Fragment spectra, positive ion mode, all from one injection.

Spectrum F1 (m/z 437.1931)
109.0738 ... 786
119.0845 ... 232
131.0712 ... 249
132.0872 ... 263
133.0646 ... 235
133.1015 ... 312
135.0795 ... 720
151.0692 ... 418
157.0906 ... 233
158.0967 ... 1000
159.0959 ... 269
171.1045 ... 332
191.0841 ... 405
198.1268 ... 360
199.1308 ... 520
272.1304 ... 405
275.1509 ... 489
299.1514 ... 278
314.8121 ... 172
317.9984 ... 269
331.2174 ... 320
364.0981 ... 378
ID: Ion formula probably C24H30NaO6+. This scan alone may not settle the call. Some main peaks are unassigned, so the spectrum may be mixed. RT 1.2 min.

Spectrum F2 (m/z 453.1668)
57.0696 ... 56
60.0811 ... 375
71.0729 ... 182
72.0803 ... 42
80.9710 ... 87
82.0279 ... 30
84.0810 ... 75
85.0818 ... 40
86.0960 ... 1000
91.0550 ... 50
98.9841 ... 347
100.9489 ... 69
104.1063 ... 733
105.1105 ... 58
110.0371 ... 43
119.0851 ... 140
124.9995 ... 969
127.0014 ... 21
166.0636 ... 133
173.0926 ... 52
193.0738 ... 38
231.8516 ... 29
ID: By mass alone: 119.0851 C9H11+, 104.1063 C5H14NO+, 86.0960 C5H12N+, 84.0810 C5H10N+, 60.0811 C3H10N+, 57.0696 C4H9+. No confident formula. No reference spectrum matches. RT 1.3 min.

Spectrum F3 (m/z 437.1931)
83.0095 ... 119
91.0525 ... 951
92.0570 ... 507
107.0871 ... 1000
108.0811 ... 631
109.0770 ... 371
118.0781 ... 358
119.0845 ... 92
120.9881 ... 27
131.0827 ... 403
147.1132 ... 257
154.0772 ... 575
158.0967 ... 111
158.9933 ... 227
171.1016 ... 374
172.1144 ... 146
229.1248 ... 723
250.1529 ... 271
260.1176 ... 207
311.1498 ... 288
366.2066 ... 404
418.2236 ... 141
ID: Ion formula probably C24H30NaO6+. This scan alone may not settle the call. RT 1.2 min.

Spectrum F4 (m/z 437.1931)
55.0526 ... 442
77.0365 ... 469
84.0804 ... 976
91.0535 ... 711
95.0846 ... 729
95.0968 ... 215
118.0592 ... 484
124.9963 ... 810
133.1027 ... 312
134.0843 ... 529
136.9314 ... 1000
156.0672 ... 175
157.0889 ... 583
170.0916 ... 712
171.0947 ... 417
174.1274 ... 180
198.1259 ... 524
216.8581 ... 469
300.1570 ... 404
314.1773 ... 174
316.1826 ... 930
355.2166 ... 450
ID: By mass alone: 174.1274 C12H16N+, 170.0916 C7H12N3O2+, 95.0846 C7H11+, 91.0535 C7H7+, 84.0804 C5H10N+. No confident formula. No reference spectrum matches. RT 1.3 min.

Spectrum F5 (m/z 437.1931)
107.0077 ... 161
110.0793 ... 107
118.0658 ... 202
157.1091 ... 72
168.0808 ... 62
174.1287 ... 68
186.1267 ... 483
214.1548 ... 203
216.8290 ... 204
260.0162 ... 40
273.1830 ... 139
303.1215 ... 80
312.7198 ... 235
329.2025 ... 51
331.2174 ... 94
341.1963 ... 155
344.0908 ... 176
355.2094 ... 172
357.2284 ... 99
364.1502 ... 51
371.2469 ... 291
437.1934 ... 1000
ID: Ion formula probably C24H30NaO6+. This scan alone may not settle the call. RT 1.3 min.

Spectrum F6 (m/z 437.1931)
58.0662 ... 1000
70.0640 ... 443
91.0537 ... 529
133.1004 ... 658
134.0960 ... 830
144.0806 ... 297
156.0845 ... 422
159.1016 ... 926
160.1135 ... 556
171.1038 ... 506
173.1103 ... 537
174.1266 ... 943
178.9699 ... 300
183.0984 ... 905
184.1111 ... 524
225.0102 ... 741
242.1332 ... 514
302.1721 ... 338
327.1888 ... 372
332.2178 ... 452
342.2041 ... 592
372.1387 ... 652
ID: By mass alone: 174.1266 C12H16N+, 159.1016 C8H15O3+, 144.0806 C10H10N+, 134.0960 C9H12N+, 133.1004 C10H13+, 91.0537 C7H7+. No confident formula. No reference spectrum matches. RT 1.3 min.

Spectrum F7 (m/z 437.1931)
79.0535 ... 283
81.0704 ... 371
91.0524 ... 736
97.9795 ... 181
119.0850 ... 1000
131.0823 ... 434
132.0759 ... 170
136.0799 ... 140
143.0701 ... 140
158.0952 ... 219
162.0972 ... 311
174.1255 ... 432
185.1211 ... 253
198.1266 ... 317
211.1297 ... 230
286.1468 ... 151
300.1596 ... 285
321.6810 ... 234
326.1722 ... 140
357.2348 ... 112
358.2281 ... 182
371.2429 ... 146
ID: Ion formula probably C24H30NaO6+. Confidence 0.82. RT 1.2 min.
Peaks:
79.0535 C6H7+
81.0704 C6H9+
119.0850 C9H11+
143.0701 C7H11O3+
211.1297 C10H20NaO3+
326.1722 C17H26O6+•

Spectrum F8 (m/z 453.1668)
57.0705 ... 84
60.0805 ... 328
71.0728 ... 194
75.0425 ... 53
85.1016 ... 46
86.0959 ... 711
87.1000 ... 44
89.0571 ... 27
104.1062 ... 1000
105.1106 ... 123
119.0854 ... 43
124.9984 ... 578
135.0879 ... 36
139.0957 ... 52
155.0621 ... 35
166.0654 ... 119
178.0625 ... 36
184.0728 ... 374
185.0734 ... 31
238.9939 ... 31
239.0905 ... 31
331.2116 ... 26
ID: By mass alone: 104.1062 C5H14NO+, 86.0959 C5H12N+, 60.0805 C3H10N+, 57.0705 C4H9+. No confident formula. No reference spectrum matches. RT 1.3 min.

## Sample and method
Species: Tunicata
Mass spectrometer: 6545 Q-TOF LC/MS
Preparation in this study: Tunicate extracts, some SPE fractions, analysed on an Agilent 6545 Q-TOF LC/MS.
Material: tunicate
Method: Agilent 6545 Q-TOF LC/MS
Data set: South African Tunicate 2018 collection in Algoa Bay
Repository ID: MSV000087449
